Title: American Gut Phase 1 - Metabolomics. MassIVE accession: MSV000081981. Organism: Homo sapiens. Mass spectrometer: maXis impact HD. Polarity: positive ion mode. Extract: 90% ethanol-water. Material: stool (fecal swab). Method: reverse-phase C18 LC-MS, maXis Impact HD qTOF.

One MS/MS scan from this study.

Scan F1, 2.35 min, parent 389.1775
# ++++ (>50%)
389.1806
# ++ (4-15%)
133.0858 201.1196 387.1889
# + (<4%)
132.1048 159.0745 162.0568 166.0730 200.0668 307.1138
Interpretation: By mass alone: 133.0858 C6H13O3+.
